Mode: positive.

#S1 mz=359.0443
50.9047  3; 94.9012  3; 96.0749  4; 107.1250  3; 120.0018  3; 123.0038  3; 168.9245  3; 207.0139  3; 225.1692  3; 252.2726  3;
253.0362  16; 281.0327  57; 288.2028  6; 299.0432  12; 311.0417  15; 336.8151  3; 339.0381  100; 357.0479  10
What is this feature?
Mass differences fit HF to 339.0381, CH4S to 311.0417. Eluted at 1.0 min.

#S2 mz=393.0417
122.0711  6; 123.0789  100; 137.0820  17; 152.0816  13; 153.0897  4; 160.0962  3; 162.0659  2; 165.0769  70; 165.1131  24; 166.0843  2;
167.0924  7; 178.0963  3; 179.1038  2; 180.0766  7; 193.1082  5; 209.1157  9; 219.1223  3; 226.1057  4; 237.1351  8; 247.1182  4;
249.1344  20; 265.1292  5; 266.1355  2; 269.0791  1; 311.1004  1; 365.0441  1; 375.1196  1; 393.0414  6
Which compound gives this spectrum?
By mass alone: 165.1131 C8H13N4+, 152.0816 C7H10N3O+, 137.0820 C6H9N4+. Eluted at 1.2 min.

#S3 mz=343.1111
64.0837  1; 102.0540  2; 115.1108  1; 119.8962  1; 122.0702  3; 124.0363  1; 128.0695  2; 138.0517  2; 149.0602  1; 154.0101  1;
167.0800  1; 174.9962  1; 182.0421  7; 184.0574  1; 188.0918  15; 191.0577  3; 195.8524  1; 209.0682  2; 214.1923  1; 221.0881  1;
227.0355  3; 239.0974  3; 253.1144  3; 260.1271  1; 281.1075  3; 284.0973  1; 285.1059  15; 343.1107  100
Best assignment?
Ion C12H20N2NaO8+, likely [M+Na]+ of C12H20N2O8; structure open. Likely class: Carboxylic acids and derivatives. Confidence 0.88. Eluted at 2.0 min.
Ranked candidates for C12H20N2O8 [M+Na]+: 21% COC(=O)CN(CCN(CC(=O)O)CC(=O)O)CC(=O)OC | 7% O=C(O)CN(CCCCN(CC(=O)O)CC(=O)O)CC(=O)O | 4% CC(=O)OCCN(CCN(CC(=O)O)CC(=O)O)CC(=O)O | 68% not listed

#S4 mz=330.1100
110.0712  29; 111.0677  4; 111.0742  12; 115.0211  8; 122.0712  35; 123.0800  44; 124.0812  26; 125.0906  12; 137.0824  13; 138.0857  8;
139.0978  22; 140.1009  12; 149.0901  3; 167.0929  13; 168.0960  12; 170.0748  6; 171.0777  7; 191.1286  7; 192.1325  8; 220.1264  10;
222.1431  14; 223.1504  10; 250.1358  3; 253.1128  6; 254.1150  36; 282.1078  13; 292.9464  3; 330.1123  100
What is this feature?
By mass alone: 123.0800 C8H11O+, 122.0712 C6H8N3+, 110.0712 C5H8N3+. Possible markers: 110.0712 (histidine immonium). Eluted at 3.2 min.

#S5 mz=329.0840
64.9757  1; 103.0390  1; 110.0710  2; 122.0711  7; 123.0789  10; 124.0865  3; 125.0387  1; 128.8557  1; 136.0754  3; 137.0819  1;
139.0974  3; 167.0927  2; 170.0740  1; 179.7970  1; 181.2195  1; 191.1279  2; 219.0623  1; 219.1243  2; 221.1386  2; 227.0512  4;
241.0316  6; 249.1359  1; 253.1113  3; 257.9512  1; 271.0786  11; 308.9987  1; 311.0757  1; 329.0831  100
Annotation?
Ion formula probably C12H18NaO9+. A better scan would help confirm this. Eluted at 4.0 min.

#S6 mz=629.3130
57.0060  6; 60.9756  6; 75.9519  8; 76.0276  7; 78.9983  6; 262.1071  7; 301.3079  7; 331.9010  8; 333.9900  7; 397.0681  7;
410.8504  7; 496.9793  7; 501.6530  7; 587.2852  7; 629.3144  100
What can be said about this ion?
Composition C26H54KO14+; not identified further. This ion alone may not settle the call. Eluted at 7.2 min.

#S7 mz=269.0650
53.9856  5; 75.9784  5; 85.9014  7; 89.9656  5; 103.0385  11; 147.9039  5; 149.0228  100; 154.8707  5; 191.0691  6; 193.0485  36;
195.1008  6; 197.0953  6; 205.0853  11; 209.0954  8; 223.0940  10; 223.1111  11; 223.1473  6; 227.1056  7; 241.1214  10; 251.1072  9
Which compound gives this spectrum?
Formula candidates: C12H13O7+, score 0.81. Top candidate: [M+H]+ of C12H12O7. If C12H13O7+: fragment formulas: 193.0485 C10H9O4+, 191.0691 C11H11O3+, 149.0228 C8H5O3+, 103.0385 C4H7O3+. Eluted at 7.3 min.

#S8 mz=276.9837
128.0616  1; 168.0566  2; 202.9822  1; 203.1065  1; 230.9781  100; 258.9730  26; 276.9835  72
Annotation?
Reads as inorganic or metal-containing ion. Confidence 0.80. Eluted at 7.3 min.

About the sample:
Source given for the study: environmental samples
Acquired on: Q Exactive
Preparation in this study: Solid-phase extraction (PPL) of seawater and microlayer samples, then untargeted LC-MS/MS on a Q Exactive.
Material: sea surface microlayer
Extract: solid-phase extraction (PPL)
Setting: seaspray mesocosm
Study: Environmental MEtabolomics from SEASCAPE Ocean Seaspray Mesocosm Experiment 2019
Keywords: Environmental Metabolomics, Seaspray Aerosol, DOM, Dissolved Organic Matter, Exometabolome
